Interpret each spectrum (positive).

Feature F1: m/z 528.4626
x = 153.950 | rel = 10; x = 199.171 | rel = 9 | label = C12H23O2+; x = 209.086 | rel = 11; x = 225.110 | rel = 10 | label = C12H17O4+; x = 227.199 | rel = 100 | label = C14H27O2+; x = 228.208 | rel = 34; x = 250.912 | rel = 11; x = 255.232 | rel = 8 | label = C16H31O2+; x = 283.264 | rel = 10 | label = C18H35O2+; x = 308.900 | rel = 8; x = 352.720 | rel = 9; x = 429.134 | rel = 10; x = 439.764 | rel = 12; x = 461.815 | rel = 8; x = 485.358 | rel = 13; x = 499.503 | rel = 10; x = 507.995 | rel = 12; x = 508.493 | rel = 12; x = 510.014 | rel = 21; x = 510.807 | rel = 10; x = 525.348 | rel = 12; x = 528.460 | rel = 85 | label = precursor
Annotation: Ion formula probably C31H62NO5+. Eluted at 7.6 min.
Structure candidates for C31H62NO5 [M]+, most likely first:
- bis(2-dodecanoyloxyethyl)-(2-hydroxyethyl)-methylazanium, CCCCCCCCCCCC(=O)OCC[N+](C)(CCO)CCOC(=O)CCCCCCCCCCC: 0.38
- CCCCCCCCCCCC(=O)OCC[N+](C)(C)CC(O)COC(=O)CCCCCCCCCCC: 0.04
- other: 0.58

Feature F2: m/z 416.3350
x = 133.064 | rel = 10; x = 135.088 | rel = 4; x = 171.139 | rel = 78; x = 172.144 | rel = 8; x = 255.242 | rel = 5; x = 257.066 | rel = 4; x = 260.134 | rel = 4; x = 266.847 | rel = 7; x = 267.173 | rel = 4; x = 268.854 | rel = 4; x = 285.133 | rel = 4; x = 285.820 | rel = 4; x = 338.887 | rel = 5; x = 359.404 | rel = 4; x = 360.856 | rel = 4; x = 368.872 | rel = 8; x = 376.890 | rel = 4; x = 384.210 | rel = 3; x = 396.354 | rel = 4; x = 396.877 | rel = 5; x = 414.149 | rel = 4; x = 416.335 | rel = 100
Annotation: Ranked ion formulas (unconfirmed): C23H46NO5+ (score 0.10, explains 33%). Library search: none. Eluted at 5.5 min.

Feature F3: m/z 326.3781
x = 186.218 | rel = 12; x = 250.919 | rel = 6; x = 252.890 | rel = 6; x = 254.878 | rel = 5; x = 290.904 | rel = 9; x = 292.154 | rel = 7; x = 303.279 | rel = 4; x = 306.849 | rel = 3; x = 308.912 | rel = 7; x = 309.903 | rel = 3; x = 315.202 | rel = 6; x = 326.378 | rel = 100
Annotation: Ion formula probably C22H48N+. Eluted at 6.6 min.

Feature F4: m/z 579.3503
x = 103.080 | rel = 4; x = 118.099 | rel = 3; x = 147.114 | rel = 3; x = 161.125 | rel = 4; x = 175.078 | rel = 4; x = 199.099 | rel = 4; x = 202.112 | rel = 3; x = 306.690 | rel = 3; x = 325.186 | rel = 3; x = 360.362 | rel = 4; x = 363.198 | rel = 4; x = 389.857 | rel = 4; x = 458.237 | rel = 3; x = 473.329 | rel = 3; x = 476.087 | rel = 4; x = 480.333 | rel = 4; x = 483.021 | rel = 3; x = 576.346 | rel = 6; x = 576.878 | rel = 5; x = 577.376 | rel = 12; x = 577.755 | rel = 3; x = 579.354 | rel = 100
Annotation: Fragments with one fitting formula: 118.099 C4H12N3O+. No formula scored well. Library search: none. Eluted at 5.1 min.

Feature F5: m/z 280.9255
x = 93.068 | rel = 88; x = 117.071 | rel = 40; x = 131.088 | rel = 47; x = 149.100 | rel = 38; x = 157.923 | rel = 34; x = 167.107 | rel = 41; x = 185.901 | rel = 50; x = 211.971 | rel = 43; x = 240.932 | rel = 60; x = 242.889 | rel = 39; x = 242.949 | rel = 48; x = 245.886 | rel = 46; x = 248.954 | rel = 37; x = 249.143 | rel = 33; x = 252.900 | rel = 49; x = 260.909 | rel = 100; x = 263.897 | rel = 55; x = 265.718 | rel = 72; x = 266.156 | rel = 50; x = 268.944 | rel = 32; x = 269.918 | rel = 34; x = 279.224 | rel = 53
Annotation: Neutral losses: NH3 to 263.897, H2O + NH3 to 245.886. No formula scored well. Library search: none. Eluted at 6.3 min.

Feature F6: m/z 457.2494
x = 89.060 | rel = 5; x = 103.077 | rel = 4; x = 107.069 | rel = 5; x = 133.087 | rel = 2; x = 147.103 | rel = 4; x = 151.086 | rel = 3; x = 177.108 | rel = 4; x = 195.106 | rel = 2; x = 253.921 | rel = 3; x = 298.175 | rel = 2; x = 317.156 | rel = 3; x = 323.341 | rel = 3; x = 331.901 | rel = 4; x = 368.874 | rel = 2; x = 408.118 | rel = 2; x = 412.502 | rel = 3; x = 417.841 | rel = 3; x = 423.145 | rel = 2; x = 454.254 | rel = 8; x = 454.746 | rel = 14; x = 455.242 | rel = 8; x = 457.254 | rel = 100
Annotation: Fragments with one fitting formula: 107.069 C4H11O3+, 103.077 C5H11O2+, 89.060 C4H9O2+. Often a marker: 89.060 (polyethylene glycol unit); isomers are possible. No formula scored well. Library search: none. Eluted at 3.5 min.

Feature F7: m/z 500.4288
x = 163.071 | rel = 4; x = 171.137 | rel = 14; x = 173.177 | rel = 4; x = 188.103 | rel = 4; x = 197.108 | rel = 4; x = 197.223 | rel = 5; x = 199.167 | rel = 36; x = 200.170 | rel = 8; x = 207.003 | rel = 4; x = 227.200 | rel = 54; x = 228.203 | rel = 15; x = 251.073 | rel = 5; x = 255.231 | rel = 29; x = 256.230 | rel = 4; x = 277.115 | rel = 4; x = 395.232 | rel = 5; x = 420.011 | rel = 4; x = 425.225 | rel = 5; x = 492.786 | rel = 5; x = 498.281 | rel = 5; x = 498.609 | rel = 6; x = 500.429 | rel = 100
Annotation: Fragments with one fitting formula: 173.177 C8H21N4+. Ranked ion formulas (unconfirmed): C29H58NO5+ (score 0.29, explains 49%). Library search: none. Eluted at 7.1 min.

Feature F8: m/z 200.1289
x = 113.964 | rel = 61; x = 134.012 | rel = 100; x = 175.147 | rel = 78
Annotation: Ion formula probably C10H18NO3+. Eluted at 7.3 min.

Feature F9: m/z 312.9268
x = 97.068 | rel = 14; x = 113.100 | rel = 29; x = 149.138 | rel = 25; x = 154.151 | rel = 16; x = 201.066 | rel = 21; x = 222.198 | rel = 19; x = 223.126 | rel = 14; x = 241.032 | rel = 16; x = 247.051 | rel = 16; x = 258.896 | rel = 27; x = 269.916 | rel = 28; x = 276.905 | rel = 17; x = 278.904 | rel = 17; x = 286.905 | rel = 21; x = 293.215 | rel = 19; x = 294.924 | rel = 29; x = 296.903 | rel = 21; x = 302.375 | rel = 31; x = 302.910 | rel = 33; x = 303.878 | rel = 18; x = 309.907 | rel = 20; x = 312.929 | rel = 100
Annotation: Neutral losses: 2 H2O to 276.905, 3 H2O to 258.896. No formula scored well. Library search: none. Eluted at 4.2 min.

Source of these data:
Source: Homo sapiens
Instrument: maXis
Material: facial skin swab
Clinical group: healthy
Method: C18 reverse phase, ESI positive, maXis
Extract: ethanol-water 1:1
Project: Shiseido skin samples
